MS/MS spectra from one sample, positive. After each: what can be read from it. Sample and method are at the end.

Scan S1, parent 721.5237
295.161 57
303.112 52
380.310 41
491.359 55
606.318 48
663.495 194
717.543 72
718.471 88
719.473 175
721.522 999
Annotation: The ion is C40H74NaO9+. This ion alone may not settle the call. RT 11.7 min.

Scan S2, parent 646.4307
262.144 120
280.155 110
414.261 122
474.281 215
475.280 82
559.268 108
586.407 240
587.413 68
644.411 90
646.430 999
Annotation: Ion formula probably C35H61NNaO8+. Confidence 0.69. RT 11.3 min.
Peaks:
  414.261 = C23H37NNaO4+
  474.281 = C25H41NNaO6+ (loss of C10H20O2)
  586.407 = C33H57NNaO6+ (loss of C2H4O2)
  646.430 = C35H61NNaO8+ (precursor)

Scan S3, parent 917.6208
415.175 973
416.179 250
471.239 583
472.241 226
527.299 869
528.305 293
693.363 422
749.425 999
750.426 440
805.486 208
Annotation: [M+H]+ of C56H84O10; best candidate, uncertain: CC(C)(C)c1cc(CCC(=O)OCC(CO)(COC(=O)CCc2cc(C(C)(C)C)c(O)c(C(C)(C)C)c2)COC(=O)CCc2cc(C(C)(C)C)c(O)c(C(C)(C)C)c2)cc(C(C)(C)C)c1O. Confidence 0.66. RT 11.9 min.
Peaks:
  415.175 = C23H27O7+
  471.239 = C27H35O7+
  527.299 = C31H43O7+
  693.363 = C40H53O10+
  749.425 = C44H61O10+ (loss of C12H24)
  805.486 = C48H69O10+ (loss of C8H16)
Ranked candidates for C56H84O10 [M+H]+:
  CC(C)(C)c1cc(CCC(=O)OCC(CO)(COC(=O)CCc2cc(C(C)(C)C)c(O)c(C(C)(C)C)c2)COC(=O)CCc2cc(C(C)(C)C)c(O)c(C(C)(C)C)c2)cc(C(C)(C)C)c1O (0.66)
  something else (0.34)

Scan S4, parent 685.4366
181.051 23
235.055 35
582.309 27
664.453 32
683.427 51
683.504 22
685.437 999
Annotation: The ion is C42H63NaO4P+. This ion alone may not settle the call. RT 14.0 min.

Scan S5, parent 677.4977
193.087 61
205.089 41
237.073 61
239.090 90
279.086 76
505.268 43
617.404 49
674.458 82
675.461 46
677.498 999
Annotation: Ion formula probably C38H70NaO8+. This ion alone may not settle the call. RT 11.8 min.

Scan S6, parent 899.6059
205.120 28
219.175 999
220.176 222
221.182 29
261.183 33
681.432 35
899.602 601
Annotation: Ion formula probably C56H83O9+. Confidence 0.67. RT 11.9 min.
Peaks:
  219.175 = C15H23O+
  899.602 = C56H83O9+ (precursor)
Ranked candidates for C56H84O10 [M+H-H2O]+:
  CC(C)(C)c1cc(CCC(=O)OCC(CO)(COC(=O)CCc2cc(C(C)(C)C)c(O)c(C(C)(C)C)c2)COC(=O)CCc2cc(C(C)(C)C)c(O)c(C(C)(C)C)c2)cc(C(C)(C)C)c1O (0.32)
  something else (0.68)

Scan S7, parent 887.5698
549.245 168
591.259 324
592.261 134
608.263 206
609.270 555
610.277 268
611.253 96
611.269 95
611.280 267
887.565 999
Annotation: Ion formula probably C55H75N4O6+. Confidence 0.58. RT 12.0 min.
Peaks:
  591.259 = C35H35N4O5+
  609.270 = C35H37N4O6+
  611.280 = C35H39N4O6+
  887.565 = C55H75N4O6+ (precursor)
Ranked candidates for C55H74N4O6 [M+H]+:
  Bacteriochlorophyll B, CC=C1c2cc3[nH]c4c(c3C)C(=O)C(C(=O)OC)c4c3nc(cc4[nH]c(cc(n2)C1C)c(C(C)=O)c4C)C(C)C3CCC(=O)OCC=C(C)CCCC(C)CCCC(C)CCCC(C)C (0.14)
  C=Cc1c2[nH]c(c1C)C=C1NC(=C3c4[nH]c(c(C)c4C(=O)C3C(=O)OC)C=c3[nH]c(c(C=O)c3CC)=C2)C(CCC(=O)OCC=C(C)CCCC(C)CCCC(C)CCCC(C)C)C1C (0.05)
  C=Cc1c(=CO)c2cc3nc(c4c5nc(cc6[nH]c(cc1[nH]2)c(C)c6CC)=C(C)C5=C(O)C4C(=O)OC)C(CCC(=O)OCC=C(C)CCCC(C)CCCC(C)CCCC(C)C)C3C (0.03)
  C=Cc1c(C)c2cc3nc(c4c5[nH]c(cc6nc(cc1[nH]2)C(=CO)C6CC)c(C)c5C(=O)C4C(=O)OC)C(CCC(=O)OCC=C(C)CCCC(C)CCCC(C)CCCC(C)C)C3C (0.03)
  something else (0.75)

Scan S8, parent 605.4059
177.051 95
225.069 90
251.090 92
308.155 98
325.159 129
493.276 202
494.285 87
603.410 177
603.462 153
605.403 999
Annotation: Ion formula probably C33H58NaO8+. This scan alone may not settle the call. RT 11.9 min.

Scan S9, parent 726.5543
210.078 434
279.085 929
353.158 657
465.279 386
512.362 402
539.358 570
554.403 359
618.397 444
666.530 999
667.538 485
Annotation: Ion formula probably C41H76NO9+. Confidence 0.68. RT 12.7 min.
Peaks:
  210.078 = C10H12NO4+
  279.085 = C14H15O6+
  353.158 = C18H25O7+
  512.362 = C28H50NO7+
  539.358 = C30H51O8+ (loss of C11H25NO)
  554.403 = C31H56NO7+ (loss of C10H20O2)
  666.530 = C39H72NO7+ (loss of C2H4O2)

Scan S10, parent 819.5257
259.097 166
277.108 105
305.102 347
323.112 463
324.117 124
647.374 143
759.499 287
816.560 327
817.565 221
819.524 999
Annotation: Likely formula C44H76O12 ([M+Na]+, ion C44H76NaO12+). Confidence 0.75. RT 12.5 min.
Peaks:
  647.374 = C34H56NaO10+ (loss of C10H20O2)
  759.499 = C42H72NaO10+ (loss of C2H4O2)
  819.524 = C44H76NaO12+ (precursor)

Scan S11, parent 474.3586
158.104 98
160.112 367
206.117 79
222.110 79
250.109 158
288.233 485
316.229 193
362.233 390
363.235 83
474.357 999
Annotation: Ion formula probably C29H48NO4+. Confidence 0.81. RT 12.1 min.
Peaks:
  160.112 = C11H14N+
  206.117 = C12H16NO2+
  250.109 = C13H16NO4+
  288.233 = C19H30NO+ (loss of C10H18O3)
  316.229 = C20H30NO2+ (loss of C9H18O2)
  362.233 = C21H32NO4+ (loss of C8H16)
  474.357 = C29H48NO4+ (precursor)

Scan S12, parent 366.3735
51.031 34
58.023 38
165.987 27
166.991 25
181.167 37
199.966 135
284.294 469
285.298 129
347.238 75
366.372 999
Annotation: Ion formula probably C24H48NO+. This scan alone may not settle the call. Confidence 0.77. RT 12.1 min.
Peaks:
  284.294 = C18H38NO+ (loss of C6H10)
  366.372 = C24H48NO+ (precursor)
Ranked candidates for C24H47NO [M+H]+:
  N-cyclohexyloctadecanamide, CCCCCCCCCCCCCCCCCC(=O)NC1CCCCC1 (0.26)
  N-cyclohexyl-7-ethyl-2-pentylundecanamide, CCCCCC(CCCCC(CC)CCCC)C(=O)NC1CCCCC1 (0.03)
  something else (0.71)

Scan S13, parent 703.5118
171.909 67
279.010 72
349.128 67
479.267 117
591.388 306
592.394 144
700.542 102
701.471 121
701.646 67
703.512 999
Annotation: Tentatively tetrakis(2-ethylhexyl) benzene-1,2,4,5-tetracarboxylate, CCCCC(CC)COC(=O)c1cc(C(=O)OCC(CC)CCCC)c(C(=O)OCC(CC)CCCC)cc1C(=O)OCC(CC)CCCC or a related isomer (C42H70O8, [M+H]+). Confidence 0.66. RT 13.8 min.
Peaks:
  349.128 = C18H21O7+
  479.267 = C26H39O8+
  591.388 = C34H55O8+ (loss of C8H16)
  703.512 = C42H71O8+ (precursor)

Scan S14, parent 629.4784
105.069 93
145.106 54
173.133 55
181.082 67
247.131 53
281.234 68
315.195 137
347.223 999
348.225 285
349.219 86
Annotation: Ion formula probably C39H65O6+. Confidence 0.76. RT 13.3 min.
Peaks:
  105.069 = C8H9+
  173.133 = C13H17+
  247.131 = C15H19O3+
  315.195 = C20H27O3+
  347.223 = C21H31O4+

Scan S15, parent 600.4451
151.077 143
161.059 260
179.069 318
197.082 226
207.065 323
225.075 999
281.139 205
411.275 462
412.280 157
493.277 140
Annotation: Ion formula probably C33H62NO8+. This ion alone may not settle the call. Confidence 0.59. RT 12.0 min.
Peaks:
  151.077 = C9H11O2+
  161.059 = C10H9O2+
  179.069 = C10H11O3+
  197.082 = C10H13O4+
  207.065 = C11H11O4+
  225.075 = C11H13O5+
  281.139 = C15H21O5+
  411.275 = C23H39O6+ (loss of C10H23NO2)

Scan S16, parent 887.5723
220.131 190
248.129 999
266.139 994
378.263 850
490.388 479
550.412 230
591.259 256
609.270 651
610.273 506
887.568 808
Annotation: Likely formula C55H74N4O6 ([M+H]+, ion C55H75N4O6+). Class: Tetrapyrroles and derivatives. Confidence 0.75. RT 11.5 min.
Peaks:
  248.129 = C14H18NO3+
  266.139 = C14H20NO4+
  591.259 = C35H35N4O5+
  609.270 = C35H37N4O6+
  887.568 = C55H75N4O6+ (precursor)
Ranked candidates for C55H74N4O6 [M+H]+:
  Bacteriochlorophyll B, CC=C1c2cc3[nH]c4c(c3C)C(=O)C(C(=O)OC)c4c3nc(cc4[nH]c(cc(n2)C1C)c(C(C)=O)c4C)C(C)C3CCC(=O)OCC=C(C)CCCC(C)CCCC(C)CCCC(C)C (0.08)
  C=Cc1c2[nH]c(c1C)C=C1NC(=C3c4[nH]c(c(C)c4C(=O)C3C(=O)OC)C=c3[nH]c(c(C=O)c3CC)=C2)C(CCC(=O)OCC=C(C)CCCC(C)CCCC(C)CCCC(C)C)C1C (0.05)
  something else (0.87)

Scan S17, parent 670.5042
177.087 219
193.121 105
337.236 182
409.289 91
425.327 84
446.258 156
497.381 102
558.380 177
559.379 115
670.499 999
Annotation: Ion formula probably C41H68NO6+. This ion alone may not settle the call. Confidence 0.72. RT 13.2 min.
Peaks:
  193.121 = C12H17O2+
  337.236 = C20H33O4+
  425.327 = C25H45O5+
  446.258 = C25H36NO6+
  497.381 = C29H53O6+ (loss of C12H15N)
  558.380 = C33H52NO6+ (loss of C8H16)
  670.499 = C41H68NO6+ (precursor)

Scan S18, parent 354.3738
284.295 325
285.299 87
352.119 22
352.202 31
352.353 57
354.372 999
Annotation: [M+H]+ of C23H47NO; probably amylamine-C18:0, CCCCCCCCCCCCCCCCCC(=O)NCCCCC or a near isomer. Confidence 0.81. RT 11.9 min.
Peaks:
  284.295 = C18H38NO+ (loss of C5H10)
  354.372 = C23H48NO+ (precursor)
Ranked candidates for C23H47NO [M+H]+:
  amylamine-C18:0, CCCCCCCCCCCCCCCCCC(=O)NCCCCC (0.28)
  N-(3-methylbutyl)octadecanamide, CCCCCCCCCCCCCCCCCC(=O)NCCC(C)C (0.07)
  N-pentan-3-yloctadecanamide, CCCCCCCCCCCCCCCCCC(=O)NC(CC)CC (0.04)
  something else (0.61)

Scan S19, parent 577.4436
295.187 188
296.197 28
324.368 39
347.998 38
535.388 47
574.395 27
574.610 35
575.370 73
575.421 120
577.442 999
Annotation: Ion formula probably C35H61O6+. This scan alone may not settle the call. RT 13.0 min.

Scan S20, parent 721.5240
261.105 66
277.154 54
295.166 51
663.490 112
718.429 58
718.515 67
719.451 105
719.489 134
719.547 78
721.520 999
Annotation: The ion is C40H74NaO9+. This ion alone may not settle the call. RT 11.7 min.

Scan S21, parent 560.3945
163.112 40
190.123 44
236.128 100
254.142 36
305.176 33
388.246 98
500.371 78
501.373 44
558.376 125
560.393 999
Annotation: Likely formula C31H55NO6 ([M+Na]+, ion C31H55NNaO6+). Confidence 0.76. RT 11.3 min.
Peaks:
  163.112 = C11H15O+
  190.123 = C12H16NO+
  254.142 = C13H20NO4+
  388.246 = C21H35NNaO4+ (loss of C10H20O2)
  500.371 = C29H51NNaO4+ (loss of C2H4O2)
  560.393 = C31H55NNaO6+ (precursor)

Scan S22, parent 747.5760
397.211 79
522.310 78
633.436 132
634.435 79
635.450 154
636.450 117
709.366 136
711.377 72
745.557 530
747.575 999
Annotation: Ion formula probably C41H81NO8P+. The selected precursor is its M+1 isotope peak. RT 13.6 min.

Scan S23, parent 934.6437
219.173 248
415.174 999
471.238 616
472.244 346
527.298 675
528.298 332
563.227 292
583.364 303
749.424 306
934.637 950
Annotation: Ion formula probably C56H88NO10+. This ion alone may not settle the call. Confidence 0.80. RT 11.9 min.
Peaks:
  219.173 = C15H23O+
  471.238 = C27H35O7+
  472.244 = C30H34NO4+
  527.298 = C31H43O7+
  528.298 = C30H42NO7+
  583.364 = C35H51O7+
  749.424 = C44H61O10+ (loss of C12H27N)
  934.637 = C56H88NO10+ (precursor)

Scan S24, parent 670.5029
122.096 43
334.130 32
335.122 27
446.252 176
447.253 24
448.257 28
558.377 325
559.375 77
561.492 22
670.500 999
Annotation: Ion formula probably C41H68NO6+. This ion alone may not settle the call. Confidence 0.72. RT 13.3 min.
Peaks:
  122.096 = C8H12N+
  334.130 = C17H20NO6+
  446.252 = C25H36NO6+
  558.377 = C33H52NO6+ (loss of C8H16)
  561.492 = C36H65O4+ (loss of C5H3NO2)
  670.500 = C41H68NO6+ (precursor)

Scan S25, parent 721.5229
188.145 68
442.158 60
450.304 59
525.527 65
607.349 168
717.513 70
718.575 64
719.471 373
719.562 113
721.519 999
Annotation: Ion formula probably C40H74NaO9+. This ion alone may not settle the call. RT 11.9 min.

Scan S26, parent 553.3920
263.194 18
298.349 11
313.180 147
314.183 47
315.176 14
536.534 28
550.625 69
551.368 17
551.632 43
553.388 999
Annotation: The ion is C30H58NaO5S+. This ion alone may not settle the call. RT 12.7 min.

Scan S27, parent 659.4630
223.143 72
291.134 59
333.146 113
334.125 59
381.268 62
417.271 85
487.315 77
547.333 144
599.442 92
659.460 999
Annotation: Likely formula C36H64N2O7 ([M+Na]+, ion C36H64N2NaO7+). This scan alone may not settle the call. Confidence 0.78. RT 11.3 min.
Peaks:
  381.268 = C22H37O5+
  487.315 = C26H44N2NaO5+ (loss of C10H20O2)
  547.333 = C28H48N2NaO7+ (loss of C8H16)
  659.460 = C36H64N2NaO7+ (precursor)

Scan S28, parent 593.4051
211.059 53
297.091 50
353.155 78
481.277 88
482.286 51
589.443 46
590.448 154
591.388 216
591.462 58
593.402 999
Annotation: Ion formula probably C32H58NaO8+. This scan alone may not settle the call. RT 11.7 min.

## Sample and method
Organism: Cyanobacteria
Instrument: maXis
Preparation in this study: Crude extracts of field-collected cyanobacteria analysed by LC-MS/MS on a Bruker maXis instrument.
Method: maXis LC-MS/MS
Material: field-collected marine cyanobacteria crude extract
Data set: Marine Cyanobacteria of Panamanian and Red Sea Origin
